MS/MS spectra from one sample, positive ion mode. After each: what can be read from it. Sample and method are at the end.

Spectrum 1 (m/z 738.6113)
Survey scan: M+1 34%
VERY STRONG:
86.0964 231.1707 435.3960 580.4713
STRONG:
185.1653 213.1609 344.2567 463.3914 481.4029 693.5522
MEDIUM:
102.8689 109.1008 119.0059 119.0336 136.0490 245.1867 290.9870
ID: Losses from the precursor: C2H7N to 693.5522. Low-mass fragments fit 109.1008 C8H13+, 86.0964 C5H12N+. No confident formula. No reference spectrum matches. Observed at 4.6 min. Energy setting: 35.

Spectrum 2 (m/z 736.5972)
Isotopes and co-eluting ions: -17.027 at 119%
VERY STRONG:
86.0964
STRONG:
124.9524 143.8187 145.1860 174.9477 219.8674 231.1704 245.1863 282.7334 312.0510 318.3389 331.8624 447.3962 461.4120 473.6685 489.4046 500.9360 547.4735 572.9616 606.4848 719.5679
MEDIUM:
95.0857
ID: Best ion formula, uncertain: C39H83N3O7P+. Another ion of the same compound would help confirm this. Observed at 4.6 min. Energy setting: 35.
Peak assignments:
m/z 86.0964 C5H12N+
m/z 95.0857 C7H11+
m/z 231.1704 C11H23N2O3+
m/z 245.1863 C12H25N2O3+
m/z 447.3962 C26H56O3P+
m/z 461.4120 C27H58O3P+
m/z 606.4848 C33H69NO6P+ loss of C6H14N2O
m/z 719.5679 C39H80N2O7P+ loss of NH3

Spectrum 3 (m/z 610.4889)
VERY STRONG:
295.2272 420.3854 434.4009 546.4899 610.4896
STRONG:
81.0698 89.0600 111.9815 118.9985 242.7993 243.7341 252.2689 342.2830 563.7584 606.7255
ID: Low-mass fragments fit 89.0600 C4H9O2+, 81.0698 C6H9+. No confident formula. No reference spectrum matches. Observed at 4.6 min. Energy setting: 35.

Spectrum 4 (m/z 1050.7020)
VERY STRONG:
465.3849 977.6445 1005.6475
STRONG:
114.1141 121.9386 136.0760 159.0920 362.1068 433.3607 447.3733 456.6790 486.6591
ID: Low-mass fragments fit 159.0920 C10H11N2+, 136.0760 C8H10NO+. No confident formula. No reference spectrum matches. Observed at 4.5 min. Energy setting: 35.

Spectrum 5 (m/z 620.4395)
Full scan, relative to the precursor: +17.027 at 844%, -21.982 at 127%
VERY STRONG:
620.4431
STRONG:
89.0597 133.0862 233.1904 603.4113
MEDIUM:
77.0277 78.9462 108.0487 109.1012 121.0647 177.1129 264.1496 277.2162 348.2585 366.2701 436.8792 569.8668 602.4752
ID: Losses from the precursor: NH3 to 603.4113. Low-mass fragments fit 121.0647 C8H9O+, 109.1012 C8H13+, 89.0597 C4H9O2+. No confident formula. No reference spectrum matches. Observed at 4.5 min. Energy setting: 35.

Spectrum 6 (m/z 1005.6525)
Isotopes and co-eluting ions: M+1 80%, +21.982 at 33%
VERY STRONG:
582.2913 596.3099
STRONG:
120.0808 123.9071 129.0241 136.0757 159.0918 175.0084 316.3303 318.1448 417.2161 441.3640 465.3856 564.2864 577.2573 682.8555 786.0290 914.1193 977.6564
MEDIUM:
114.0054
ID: Losses from the precursor: CO to 977.6564. Low-mass fragments fit 159.0918 C10H11N2+, 136.0757 C8H10NO+, 120.0808 C8H10N+. No confident formula. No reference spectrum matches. Observed at 4.6 min. Energy setting: 35.

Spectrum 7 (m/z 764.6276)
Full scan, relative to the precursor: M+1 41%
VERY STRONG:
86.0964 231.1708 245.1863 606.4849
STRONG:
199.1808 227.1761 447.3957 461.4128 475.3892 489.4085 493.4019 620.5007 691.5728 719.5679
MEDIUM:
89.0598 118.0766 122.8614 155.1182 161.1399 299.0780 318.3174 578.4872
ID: Losses from the precursor: C2H7N to 719.5679. Low-mass fragments fit 161.1399 C6H17N4O+, 155.1182 C8H15N2O+, 89.0598 C4H9O2+, 86.0964 C5H12N+. No confident formula. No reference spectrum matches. Observed at 4.5 min. Energy setting: 35.

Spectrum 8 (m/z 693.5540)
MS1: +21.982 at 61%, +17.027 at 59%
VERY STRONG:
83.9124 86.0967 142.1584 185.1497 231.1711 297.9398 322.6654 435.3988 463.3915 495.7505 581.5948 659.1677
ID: Ion formula C39H73N4O6+; adduct and structure open. This scan alone may not settle the call. Observed at 4.6 min. Energy setting: 35.

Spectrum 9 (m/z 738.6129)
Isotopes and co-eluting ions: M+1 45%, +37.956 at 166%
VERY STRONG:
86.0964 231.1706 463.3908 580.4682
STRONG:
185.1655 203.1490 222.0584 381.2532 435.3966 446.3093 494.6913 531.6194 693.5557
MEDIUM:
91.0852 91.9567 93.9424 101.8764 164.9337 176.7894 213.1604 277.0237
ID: Losses from the precursor: C2H7N to 693.5557. Low-mass fragments fit 86.0964 C5H12N+. No confident formula. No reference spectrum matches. Observed at 4.6 min. Energy setting: 35.

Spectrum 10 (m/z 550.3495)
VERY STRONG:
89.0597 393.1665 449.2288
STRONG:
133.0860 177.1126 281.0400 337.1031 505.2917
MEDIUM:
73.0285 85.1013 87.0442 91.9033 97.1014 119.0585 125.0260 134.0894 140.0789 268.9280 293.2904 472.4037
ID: Losses from the precursor: C2H7N to 505.2917. Ranked ion formulas (unconfirmed): C29H48N3O7+, score 0.60. The first would be C29H47N3O7 as [M+H]+. Under C29H48N3O7+: peaks explained: 505.2917 C27H41N2O7+, 449.2288 C23H33N2O7+, 393.1665 C19H25N2O7+, 337.1031 C15H17N2O7+, 281.0400 C11H9N2O7+, 97.1014 C7H13+, 87.0442 C4H7O2+, 85.1013 C6H13+, 73.0285 C3H5O2+. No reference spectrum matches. The spectrum may be mixed. Observed at 4.5 min. Energy setting: 35.

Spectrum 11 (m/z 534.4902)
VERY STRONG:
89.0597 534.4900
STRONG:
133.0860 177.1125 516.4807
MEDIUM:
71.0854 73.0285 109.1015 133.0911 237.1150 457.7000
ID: Low-mass fragments fit 109.1015 C8H13+, 89.0597 C4H9O2+, 73.0285 C3H5O2+, 71.0854 C5H11+. No confident formula. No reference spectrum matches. The spectrum may be mixed. Observed at 4.6 min. Energy setting: 35.

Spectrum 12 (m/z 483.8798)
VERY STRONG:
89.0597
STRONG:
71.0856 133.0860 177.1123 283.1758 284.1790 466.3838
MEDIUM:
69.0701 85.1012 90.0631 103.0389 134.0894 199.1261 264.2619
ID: Low-mass fragments fit 103.0389 C4H7O3+, 89.0597 C4H9O2+, 85.1012 C6H13+, 71.0856 C5H11+, 69.0701 C5H9+. No confident formula. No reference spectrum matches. The spectrum may be mixed. Observed at 4.6 min. Energy setting: 35.

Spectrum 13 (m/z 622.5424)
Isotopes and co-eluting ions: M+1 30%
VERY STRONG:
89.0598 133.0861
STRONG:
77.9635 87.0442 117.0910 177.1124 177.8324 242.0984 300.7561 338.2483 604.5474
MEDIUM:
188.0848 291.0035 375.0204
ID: Low-mass fragments fit 117.0910 C6H13O2+, 89.0598 C4H9O2+, 87.0442 C4H7O2+. No confident formula. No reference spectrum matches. Observed at 4.6 min. Energy setting: 35.

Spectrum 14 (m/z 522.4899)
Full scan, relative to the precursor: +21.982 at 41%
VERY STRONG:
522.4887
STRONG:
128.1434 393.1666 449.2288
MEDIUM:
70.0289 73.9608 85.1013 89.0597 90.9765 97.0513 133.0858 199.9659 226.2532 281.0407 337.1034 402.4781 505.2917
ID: Low-mass fragments fit 128.1434 C8H18N+, 97.0513 C3H5N4+, 89.0597 C4H9O2+, 85.1013 C6H13+, 70.0289 C3H4NO+. No confident formula. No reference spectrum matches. Observed at 4.5 min. Energy setting: 35.

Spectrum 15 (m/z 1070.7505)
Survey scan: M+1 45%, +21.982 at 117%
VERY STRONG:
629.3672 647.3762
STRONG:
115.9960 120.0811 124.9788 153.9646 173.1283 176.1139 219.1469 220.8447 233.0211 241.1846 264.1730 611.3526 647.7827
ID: Low-mass fragments fit 173.1283 C8H17N2O2+, 120.0811 C8H10N+. No confident formula. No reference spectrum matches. Observed at 4.6 min. Energy setting: 35.

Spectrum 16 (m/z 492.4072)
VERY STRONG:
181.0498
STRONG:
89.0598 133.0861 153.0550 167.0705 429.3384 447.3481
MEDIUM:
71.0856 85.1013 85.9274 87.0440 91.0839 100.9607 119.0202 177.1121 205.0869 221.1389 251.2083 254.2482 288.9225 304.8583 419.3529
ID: Low-mass fragments fit 167.0705 C9H11O3+, 153.0550 C8H9O3+, 89.0598 C4H9O2+, 87.0440 C4H7O2+, 85.1013 C6H13+, 71.0856 C5H11+. No confident formula. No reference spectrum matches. The spectrum may be mixed. Observed at 4.6 min. Energy setting: 35.

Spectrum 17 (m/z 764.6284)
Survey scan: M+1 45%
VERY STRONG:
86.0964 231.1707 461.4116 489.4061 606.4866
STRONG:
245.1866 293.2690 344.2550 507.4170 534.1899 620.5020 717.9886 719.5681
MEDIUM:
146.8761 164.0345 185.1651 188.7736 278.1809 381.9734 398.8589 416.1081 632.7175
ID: Losses from the precursor: C2H7N to 719.5681. Low-mass fragments fit 86.0964 C5H12N+. No confident formula. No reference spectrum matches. Observed at 4.6 min. Energy setting: 35.

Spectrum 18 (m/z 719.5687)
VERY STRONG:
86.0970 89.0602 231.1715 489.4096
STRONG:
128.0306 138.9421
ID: Best ion formula, uncertain: C39H80N2O7P+. This scan alone may not settle the call. Observed at 4.6 min. Energy setting: 35.
Peak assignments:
m/z 86.0970 C5H12N+
m/z 138.9421 CO6P+
m/z 231.1715 C11H23N2O3+

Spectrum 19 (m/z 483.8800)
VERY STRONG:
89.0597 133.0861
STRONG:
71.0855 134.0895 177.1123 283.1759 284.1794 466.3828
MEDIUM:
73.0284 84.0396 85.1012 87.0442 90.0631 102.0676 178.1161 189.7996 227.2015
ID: Low-mass fragments fit 89.0597 C4H9O2+, 87.0442 C4H7O2+, 85.1012 C6H13+, 73.0284 C3H5O2+, 71.0855 C5H11+. No confident formula. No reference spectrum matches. The spectrum may be mixed. Observed at 4.5 min. Energy setting: 35.

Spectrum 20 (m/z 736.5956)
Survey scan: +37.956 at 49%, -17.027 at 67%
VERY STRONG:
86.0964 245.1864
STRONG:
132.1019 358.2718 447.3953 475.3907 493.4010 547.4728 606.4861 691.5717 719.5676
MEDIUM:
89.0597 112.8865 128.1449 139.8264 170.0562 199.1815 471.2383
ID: Losses from the precursor: NH3 to 719.5676, CH3NO to 691.5717. Low-mass fragments fit 170.0562 C6H8N3O3+, 132.1019 C6H14NO2+, 89.0597 C4H9O2+, 86.0964 C5H12N+. No confident formula. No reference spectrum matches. Observed at 4.5 min. Energy setting: 35.

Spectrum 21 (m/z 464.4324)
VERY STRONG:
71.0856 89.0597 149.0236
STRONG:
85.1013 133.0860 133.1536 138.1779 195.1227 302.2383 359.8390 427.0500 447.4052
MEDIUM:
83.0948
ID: Low-mass fragments fit 89.0597 C4H9O2+, 85.1013 C6H13+, 71.0856 C5H11+. No confident formula. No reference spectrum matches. The spectrum may be mixed. Observed at 4.5 min. Energy setting: 35.

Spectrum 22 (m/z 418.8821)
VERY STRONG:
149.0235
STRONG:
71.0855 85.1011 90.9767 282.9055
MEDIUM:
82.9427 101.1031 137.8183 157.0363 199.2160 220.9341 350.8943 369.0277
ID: Low-mass fragments fit 85.1011 C6H13+, 71.0855 C5H11+. No confident formula. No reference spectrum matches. The spectrum may be mixed. Observed at 4.6 min. Energy setting: 35.

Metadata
Species: Homo sapiens
MS platform: Obitrap ID-X Tribrid
Decomposition stage: Skeletonised
Time: 219 days post-mortem
Material: tibial bone
Clinical group: deceased body donor
Method: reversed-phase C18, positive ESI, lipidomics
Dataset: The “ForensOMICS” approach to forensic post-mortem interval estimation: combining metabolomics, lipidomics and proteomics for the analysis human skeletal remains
